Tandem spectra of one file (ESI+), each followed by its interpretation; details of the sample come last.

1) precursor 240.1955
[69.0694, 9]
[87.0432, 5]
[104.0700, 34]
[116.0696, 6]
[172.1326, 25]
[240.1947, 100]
Ion C14H26NO2+, likely [M+H]+ of C14H25NO2; structure open. Eluted at 267 s.
Candidates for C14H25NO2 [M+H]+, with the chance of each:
  CC(C)=CCN(CC=C(C)C)CCCC(=O)O (in silico), p=0.11
  none of these, p=0.89
Peaks:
  69.0694 C5H9+
  87.0432 C4H7O2+
  104.0700 C4H10NO2+
  116.0696 C5H10NO2+
  172.1326 C9H18NO2+ (C5H8 lost)
  240.1947 C14H26NO2+ precursor

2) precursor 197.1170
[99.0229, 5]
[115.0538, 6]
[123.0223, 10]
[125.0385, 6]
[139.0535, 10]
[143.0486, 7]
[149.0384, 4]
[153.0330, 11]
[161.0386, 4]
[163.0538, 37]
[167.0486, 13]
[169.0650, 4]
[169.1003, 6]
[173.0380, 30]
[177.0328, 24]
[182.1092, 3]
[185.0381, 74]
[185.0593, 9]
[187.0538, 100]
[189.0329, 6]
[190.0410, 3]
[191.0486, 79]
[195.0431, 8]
Low-mass fragments fit 169.1003 C13H13+. Eluted at 269 s.

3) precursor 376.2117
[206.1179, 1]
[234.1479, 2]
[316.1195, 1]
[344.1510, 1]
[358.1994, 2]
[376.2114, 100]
Ion formula probably C21H30NO5+. Eluted at 273 s.
Peaks:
  234.1479 C14H20NO2+
  358.1994 C21H28NO4+ (H2O lost)
  376.2114 C21H30NO5+ precursor

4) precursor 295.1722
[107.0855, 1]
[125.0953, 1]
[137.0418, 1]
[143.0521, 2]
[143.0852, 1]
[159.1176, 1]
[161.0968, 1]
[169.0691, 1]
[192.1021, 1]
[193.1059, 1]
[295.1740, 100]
Candidate ion formulas, none certain: C17H27O2S+ (57% of fragment height). If C17H27O2S+: main product ions: 143.0852 C11H11+, 143.0521 C7H11OS+, 137.0418 C8H9S+, 125.0953 C8H13O+, 107.0855 C8H11+. Eluted at 277 s.

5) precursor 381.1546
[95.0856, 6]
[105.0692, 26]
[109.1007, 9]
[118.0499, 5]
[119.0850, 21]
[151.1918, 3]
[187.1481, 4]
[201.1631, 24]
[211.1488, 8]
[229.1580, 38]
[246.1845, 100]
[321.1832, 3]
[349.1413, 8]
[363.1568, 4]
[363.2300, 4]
Low-mass fragments fit 119.0850 C9H11+, 118.0499 C4H8NO3+, 109.1007 C8H13+, 105.0692 C8H9+. Eluted at 281 s.

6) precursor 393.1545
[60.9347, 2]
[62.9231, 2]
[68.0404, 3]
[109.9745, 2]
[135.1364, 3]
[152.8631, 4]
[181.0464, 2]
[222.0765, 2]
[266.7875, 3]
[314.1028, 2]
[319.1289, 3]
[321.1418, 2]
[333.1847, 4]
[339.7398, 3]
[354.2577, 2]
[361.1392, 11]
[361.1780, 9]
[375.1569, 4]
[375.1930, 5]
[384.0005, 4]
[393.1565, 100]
Ion formula probably C20H25O8+. A better scan would help confirm this. Eluted at 283 s.

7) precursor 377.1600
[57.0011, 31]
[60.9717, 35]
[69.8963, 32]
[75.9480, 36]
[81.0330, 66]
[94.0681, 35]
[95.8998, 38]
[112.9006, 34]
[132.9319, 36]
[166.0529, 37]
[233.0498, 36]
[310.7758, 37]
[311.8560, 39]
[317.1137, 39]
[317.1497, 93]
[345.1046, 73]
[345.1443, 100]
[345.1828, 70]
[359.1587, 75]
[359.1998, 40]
Ion formula probably C20H25O7+. A better scan would help confirm this. Eluted at 284 s.

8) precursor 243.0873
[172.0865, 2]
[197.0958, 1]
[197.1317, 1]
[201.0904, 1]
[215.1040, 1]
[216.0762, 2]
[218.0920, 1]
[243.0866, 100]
[M+H]+ of C12H10N4O2; a weak lead is lumichrome, Cc1cc2nc3[nH]c(=O)[nH]c(=O)c3nc2cc1C or something close to it. Likely class: Pteridines and derivatives. Eluted at 285 s.
Candidates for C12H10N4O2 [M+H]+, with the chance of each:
  lumichrome, Cc1cc2nc3[nH]c(=O)[nH]c(=O)c3nc2cc1C, p=0.46
  6,9-dimethyl-1H-benzo[g]pteridine-2,4-dione, Cc1ccc(C)c2nc3c(=O)[nH]c(=O)[nH]c3nc12, p=0.05
  Cc1cc2nc3[nH]c(=O)c(=O)[nH]c3nc2cc1C, p=0.05
  Cc1cc(C)c2nc3c(=O)[nH][nH]c(=O)c3nc2c1, p=0.04
  none of these, p=0.40
Peaks:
  172.0865 C10H10N3+ (C2HNO2 lost)
  216.0762 C11H10N3O2+ (HCN lost)
  243.0866 C12H11N4O2+ precursor

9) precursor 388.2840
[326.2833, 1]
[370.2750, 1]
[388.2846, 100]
Ion formula C24H38NO3+; adduct and structure open. A better scan would help confirm this. Eluted at 292 s.
Peaks:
  326.2833 C23H36N+ (CH2O3 lost)
  388.2846 C24H38NO3+ precursor

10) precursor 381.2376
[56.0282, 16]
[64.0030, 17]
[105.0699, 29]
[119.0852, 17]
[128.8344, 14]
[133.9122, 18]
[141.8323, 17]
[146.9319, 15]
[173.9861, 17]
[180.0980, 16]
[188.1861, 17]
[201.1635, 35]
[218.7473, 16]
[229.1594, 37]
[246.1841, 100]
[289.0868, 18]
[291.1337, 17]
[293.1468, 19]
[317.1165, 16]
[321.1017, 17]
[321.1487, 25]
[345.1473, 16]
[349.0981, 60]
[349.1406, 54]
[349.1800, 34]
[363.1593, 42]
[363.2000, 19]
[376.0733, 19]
Low-mass fragments fit 119.0852 C9H11+, 105.0699 C8H9+. Eluted at 294 s.

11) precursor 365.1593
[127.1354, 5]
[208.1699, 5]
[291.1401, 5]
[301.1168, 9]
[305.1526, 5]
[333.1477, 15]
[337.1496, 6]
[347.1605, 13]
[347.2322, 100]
Ion formula probably C19H25O7+. A better scan would help confirm this. Eluted at 298 s.

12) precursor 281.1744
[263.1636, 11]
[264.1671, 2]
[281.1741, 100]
Ion C16H25O4+, likely [M+H]+ of C16H24O4; structure open. A better scan would help confirm this. Eluted at 299 s.
Peaks:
  263.1636 C16H23O3+ (H2O lost)
  281.1741 C16H25O4+ precursor

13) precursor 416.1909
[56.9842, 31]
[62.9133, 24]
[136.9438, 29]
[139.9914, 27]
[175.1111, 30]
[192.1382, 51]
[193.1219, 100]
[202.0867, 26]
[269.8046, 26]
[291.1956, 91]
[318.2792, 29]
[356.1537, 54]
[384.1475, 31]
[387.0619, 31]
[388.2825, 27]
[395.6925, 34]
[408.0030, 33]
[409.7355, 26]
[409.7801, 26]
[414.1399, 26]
Ion formula probably C19H30NO9+. Another ion of the same compound would help confirm this. Eluted at 300 s.

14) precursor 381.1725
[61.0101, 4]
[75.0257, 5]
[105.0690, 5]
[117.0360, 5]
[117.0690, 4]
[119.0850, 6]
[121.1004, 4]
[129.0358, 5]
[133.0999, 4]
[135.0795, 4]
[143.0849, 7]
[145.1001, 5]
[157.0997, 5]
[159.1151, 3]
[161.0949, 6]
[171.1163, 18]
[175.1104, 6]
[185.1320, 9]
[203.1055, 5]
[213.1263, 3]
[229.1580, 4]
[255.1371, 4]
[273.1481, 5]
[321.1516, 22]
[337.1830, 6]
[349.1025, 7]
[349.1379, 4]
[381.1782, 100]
Neutral losses: C2H4O2 to 321.1516. Low-mass fragments fit 171.1163 C13H15+, 143.0849 C11H11+, 135.0795 C9H11O+, 121.1004 C9H13+, 119.0850 C9H11+, 117.0690 C9H9+, 105.0690 C8H9+. Eluted at 301 s.

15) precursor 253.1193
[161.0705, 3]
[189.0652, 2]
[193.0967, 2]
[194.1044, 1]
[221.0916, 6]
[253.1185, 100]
Neutral losses: CH4O to 221.0916, C2H4O2 to 193.0967. Eluted at 310 s.

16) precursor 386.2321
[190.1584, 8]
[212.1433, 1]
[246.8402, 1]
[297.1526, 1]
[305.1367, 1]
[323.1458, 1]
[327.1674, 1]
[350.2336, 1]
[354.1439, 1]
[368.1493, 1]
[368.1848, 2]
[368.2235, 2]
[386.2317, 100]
Ion C23H32NO4+, likely [M+H]+ of C23H31NO4; structure open. Eluted at 312 s.
Peaks:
  190.1584 C13H20N+
  212.1433 C15H18N+
  386.2317 C23H32NO4+ precursor

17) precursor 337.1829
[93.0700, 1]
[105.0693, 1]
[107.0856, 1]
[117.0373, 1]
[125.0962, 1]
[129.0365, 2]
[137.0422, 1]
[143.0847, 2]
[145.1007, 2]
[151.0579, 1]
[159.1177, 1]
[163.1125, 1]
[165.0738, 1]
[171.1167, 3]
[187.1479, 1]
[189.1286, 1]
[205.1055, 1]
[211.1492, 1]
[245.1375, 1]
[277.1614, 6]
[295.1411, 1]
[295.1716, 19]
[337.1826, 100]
Ion formula probably C19H29O3S+. Eluted at 312 s.
Peaks:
  105.0693 C8H9+
  117.0373 C5H9OS+
  129.0365 C6H9OS+
  137.0422 C8H9S+
  143.0847 C11H11+
  145.1007 C11H13+
  151.0579 C9H11S+
  171.1167 C13H15+
  277.1614 C17H25OS+ (C2H4O2 lost)
  295.1716 C17H27O2S+ (C2H2O lost)
  337.1826 C19H29O3S+ precursor

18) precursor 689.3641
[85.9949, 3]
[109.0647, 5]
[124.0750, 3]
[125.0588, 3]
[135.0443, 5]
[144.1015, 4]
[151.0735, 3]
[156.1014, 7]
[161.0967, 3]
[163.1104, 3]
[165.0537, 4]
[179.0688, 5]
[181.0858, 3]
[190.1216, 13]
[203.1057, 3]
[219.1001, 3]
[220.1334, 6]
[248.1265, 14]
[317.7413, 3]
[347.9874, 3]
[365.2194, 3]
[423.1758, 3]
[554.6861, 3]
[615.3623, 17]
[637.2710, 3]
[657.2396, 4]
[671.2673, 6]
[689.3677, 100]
Neutral losses: C2H2O3 to 615.3623. Low-mass fragments fit 156.1014 C8H14NO2+, 144.1015 C7H14NO2+, 125.0588 C7H9O2+, 124.0750 C7H10NO+, 109.0647 C7H9O+. Eluted at 313 s.

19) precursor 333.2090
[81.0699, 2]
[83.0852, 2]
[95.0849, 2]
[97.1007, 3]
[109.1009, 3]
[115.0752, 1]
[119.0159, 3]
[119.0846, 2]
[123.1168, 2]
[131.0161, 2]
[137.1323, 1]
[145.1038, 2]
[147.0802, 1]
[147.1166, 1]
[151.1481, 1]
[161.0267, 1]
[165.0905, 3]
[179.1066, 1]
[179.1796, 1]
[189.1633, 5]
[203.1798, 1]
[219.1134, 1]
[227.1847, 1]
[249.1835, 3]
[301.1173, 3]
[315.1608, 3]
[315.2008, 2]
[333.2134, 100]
Candidate ion formulas, none certain: C17H33O4S+ (68% of fragment height). Top candidate: [M+H]+ of C17H32O4S. If C17H33O4S+: assigned ions: 249.1835 C16H25O2+, 189.1633 C14H21+, 179.1796 C13H23+, 179.1066 C11H15O2+, 165.0905 C10H13O2+, 161.0267 C6H9O3S+, 151.1481 C11H19+, 147.1166 C11H15+, 147.0802 C10H11O+, 145.1038 C8H17S+, 137.1323 C10H17+, 131.0161 C5H7O2S+, 123.1168 C9H15+, 119.0846 C9H11+, 119.0159 C4H7O2S+, 115.0752 C6H11O2+, 109.1009 C8H13+, 97.1007 C7H13+, 95.0849 C7H11+, 83.0852 C6H11+, 81.0699 C6H9+. Eluted at 315 s.

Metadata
Source given for the study: environmental samples
Instrument: LTQ Orbitrap Elite
Preparation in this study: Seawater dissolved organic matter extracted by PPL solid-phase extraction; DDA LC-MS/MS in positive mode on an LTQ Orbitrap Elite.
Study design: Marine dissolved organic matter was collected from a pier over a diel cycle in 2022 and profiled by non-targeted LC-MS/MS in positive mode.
Run details: extract: PPL solid-phase extraction; setting: coastal pier, diel sampling; method: positive mode DDA LC-MS/MS, LTQ Orbitrap Elite; material: seawater dissolved organic matter
Project: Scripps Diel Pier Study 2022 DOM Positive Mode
Tags: DOM, Non-targeted LC-MS/MS, marine, diel
